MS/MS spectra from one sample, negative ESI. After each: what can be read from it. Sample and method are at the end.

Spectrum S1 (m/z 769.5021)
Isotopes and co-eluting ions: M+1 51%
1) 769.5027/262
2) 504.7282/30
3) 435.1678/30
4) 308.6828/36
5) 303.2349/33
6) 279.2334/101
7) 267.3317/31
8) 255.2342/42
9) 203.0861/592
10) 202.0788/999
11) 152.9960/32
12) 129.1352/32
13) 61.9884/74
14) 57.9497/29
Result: Best ion formula, uncertain: C40H75NaO10P-. Another ion of the same compound would help confirm this. RT 88 s. CE 33.
Assigned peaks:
279.2334 C18H31O2-
769.5027 precursor

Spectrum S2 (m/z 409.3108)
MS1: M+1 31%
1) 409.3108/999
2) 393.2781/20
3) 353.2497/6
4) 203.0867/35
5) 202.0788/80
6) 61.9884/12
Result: Best ion formula, uncertain: C28H41O2-. RT 89 s. CE 33.

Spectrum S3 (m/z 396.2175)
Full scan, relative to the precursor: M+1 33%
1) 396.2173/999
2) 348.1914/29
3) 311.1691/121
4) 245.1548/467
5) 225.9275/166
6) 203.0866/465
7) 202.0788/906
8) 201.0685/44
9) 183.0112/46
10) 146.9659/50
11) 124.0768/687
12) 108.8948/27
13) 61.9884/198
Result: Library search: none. Tentative formulas, best first: C24H30NO4- (67% of fragment height). Assuming C24H30NO4-: peaks explained: 245.1548 C16H21O2-, 124.0768 C7H10NO-. RT 91 s. CE 33.

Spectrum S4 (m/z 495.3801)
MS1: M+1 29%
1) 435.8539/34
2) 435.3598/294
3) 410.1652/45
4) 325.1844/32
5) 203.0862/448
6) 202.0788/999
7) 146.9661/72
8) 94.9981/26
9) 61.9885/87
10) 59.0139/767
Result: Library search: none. No confident formula. Losses from the precursor: C2H4O2 to 435.3598. Small ions: 59.0139 C2H3O2-. RT 93 s. CE 33.

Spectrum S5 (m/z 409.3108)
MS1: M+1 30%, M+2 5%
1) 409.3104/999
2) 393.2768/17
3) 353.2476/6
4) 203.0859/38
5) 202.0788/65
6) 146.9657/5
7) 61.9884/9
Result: Best ion formula, uncertain: C28H41O2-. RT 94 s. CE 33.

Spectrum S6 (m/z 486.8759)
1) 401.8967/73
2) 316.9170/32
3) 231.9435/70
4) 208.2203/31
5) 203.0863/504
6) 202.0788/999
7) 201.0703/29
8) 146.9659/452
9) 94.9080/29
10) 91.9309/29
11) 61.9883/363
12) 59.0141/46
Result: Likely inorganic or metal-containing ion. A better scan would help confirm this. RT 95 s. CE 33.

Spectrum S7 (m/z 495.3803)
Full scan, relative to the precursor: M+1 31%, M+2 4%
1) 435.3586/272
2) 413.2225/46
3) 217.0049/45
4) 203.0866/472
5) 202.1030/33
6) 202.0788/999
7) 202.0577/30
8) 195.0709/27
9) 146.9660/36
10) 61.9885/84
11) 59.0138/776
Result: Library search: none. No confident formula. Losses from the precursor: C2H4O2 to 435.3586. Small ions: 59.0138 C2H3O2-. RT 98 s. CE 33.

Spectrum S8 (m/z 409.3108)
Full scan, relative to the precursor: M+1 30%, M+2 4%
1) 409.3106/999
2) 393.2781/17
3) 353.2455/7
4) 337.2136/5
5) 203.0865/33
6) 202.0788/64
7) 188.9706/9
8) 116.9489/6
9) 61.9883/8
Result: Best ion formula, uncertain: C28H41O2-. RT 100 s. CE 33.

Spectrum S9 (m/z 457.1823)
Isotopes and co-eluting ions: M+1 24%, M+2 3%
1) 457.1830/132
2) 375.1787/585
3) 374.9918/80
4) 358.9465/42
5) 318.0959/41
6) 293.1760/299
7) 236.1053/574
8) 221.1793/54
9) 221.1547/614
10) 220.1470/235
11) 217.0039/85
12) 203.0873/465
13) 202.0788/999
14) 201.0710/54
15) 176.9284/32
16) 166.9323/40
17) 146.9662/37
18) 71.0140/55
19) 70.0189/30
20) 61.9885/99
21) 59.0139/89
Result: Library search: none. No confident formula. Small ions: 71.0140 C3H3O2-, 59.0139 C2H3O2-. RT 100 s. CE 33.

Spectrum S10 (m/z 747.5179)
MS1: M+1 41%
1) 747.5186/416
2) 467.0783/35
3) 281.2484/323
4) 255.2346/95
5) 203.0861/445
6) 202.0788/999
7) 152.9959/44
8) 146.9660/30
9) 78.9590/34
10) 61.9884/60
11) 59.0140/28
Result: Best ion formula, uncertain: C40H76O10P-. RT 102 s. CE 33.
Assigned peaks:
152.9959 C3H6O5P-
281.2484 C18H33O2-
747.5186 precursor

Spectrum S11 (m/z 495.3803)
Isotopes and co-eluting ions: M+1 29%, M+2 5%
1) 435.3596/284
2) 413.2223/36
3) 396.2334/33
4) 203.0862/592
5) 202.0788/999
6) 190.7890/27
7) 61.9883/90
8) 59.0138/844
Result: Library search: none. No confident formula. Losses from the precursor: C2H4O2 to 435.3596. Small ions: 59.0138 C2H3O2-. RT 104 s. CE 33.

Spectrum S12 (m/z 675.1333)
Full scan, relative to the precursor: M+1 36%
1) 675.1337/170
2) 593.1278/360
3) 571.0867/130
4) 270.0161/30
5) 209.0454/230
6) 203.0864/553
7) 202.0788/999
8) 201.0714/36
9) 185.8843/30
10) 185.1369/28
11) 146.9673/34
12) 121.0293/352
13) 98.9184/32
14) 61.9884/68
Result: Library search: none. Tentative formulas, best first: C37H22F3N4O4S- (93% of fragment height). RT 104 s. CE 33.

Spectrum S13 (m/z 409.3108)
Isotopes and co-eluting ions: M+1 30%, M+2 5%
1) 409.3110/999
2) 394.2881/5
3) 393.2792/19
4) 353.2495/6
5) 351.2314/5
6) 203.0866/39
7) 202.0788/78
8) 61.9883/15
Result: Best ion formula, uncertain: C28H41O2-. RT 105 s. CE 33.

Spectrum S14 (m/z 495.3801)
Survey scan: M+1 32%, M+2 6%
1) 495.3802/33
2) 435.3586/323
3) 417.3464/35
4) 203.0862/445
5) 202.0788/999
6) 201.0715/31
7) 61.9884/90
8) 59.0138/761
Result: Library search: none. No confident formula. Losses from the precursor: C2H4O2 to 435.3586. Small ions: 59.0138 C2H3O2-. RT 110 s. CE 33.

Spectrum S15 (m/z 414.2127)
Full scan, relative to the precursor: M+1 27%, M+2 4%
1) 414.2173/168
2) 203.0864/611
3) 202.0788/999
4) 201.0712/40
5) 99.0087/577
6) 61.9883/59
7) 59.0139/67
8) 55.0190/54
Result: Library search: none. Tentative formulas, best first: C20H32NO8- (100% of fragment height). Top candidate: [M-H]- of C20H33NO8. Assuming C20H32NO8-: peaks explained: 99.0087 C4H3O3-, 59.0139 C2H3O2-, 55.0190 C3H3O-. RT 114 s. CE 33.

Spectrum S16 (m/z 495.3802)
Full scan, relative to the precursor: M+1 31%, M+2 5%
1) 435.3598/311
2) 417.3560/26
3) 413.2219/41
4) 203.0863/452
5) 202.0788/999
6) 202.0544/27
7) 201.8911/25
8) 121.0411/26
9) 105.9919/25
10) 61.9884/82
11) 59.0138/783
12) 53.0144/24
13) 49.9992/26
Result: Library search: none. No confident formula. Losses from the precursor: C2H4O2 to 435.3598. Small ions: 59.0138 C2H3O2-. RT 115 s. CE 33.

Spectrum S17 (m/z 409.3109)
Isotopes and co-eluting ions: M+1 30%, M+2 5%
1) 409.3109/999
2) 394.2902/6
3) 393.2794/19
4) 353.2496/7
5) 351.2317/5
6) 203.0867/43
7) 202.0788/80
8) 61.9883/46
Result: Best ion formula, uncertain: C28H41O2-. RT 116 s. CE 33.

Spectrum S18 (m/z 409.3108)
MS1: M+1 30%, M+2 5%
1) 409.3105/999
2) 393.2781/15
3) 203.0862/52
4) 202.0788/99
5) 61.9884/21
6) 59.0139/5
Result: Best ion formula, uncertain: C28H41O2-. RT 122 s. CE 33.

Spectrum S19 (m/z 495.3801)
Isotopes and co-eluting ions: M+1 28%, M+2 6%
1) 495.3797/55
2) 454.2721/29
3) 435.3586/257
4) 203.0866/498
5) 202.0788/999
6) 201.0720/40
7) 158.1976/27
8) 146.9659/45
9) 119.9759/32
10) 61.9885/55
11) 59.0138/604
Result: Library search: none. No confident formula. Losses from the precursor: C2H4O2 to 435.3586. Small ions: 59.0138 C2H3O2-. RT 126 s. CE 33.

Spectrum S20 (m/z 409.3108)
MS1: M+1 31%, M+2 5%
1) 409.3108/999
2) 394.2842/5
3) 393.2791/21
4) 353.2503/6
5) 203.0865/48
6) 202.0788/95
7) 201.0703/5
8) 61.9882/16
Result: Best ion formula, uncertain: C28H41O2-. RT 127 s. CE 33.

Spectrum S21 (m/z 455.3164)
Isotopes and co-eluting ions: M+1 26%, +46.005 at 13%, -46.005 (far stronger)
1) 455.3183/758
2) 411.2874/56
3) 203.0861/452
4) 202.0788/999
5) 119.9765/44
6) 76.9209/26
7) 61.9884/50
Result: Best ion formula, uncertain: C29H43O4-. Another ion of the same compound would help confirm this. RT 127 s. CE 33.

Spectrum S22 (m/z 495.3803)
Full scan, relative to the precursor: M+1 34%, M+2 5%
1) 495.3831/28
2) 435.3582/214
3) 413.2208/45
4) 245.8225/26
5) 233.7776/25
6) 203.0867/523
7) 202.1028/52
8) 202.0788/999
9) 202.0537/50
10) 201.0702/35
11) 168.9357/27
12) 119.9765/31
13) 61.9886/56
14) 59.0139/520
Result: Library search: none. No confident formula. Losses from the precursor: C2H4O2 to 435.3582. Small ions: 59.0139 C2H3O2-. RT 132 s. CE 33.

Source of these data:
Instrument: Thermo Orbitrap Exploris 120
This injection: run type: pooled QC; material: Colon; chromatography: HILIC; ACQUITY UPLC BEH Amide (150 x 2.1 mm, 1.7 μm)
Project: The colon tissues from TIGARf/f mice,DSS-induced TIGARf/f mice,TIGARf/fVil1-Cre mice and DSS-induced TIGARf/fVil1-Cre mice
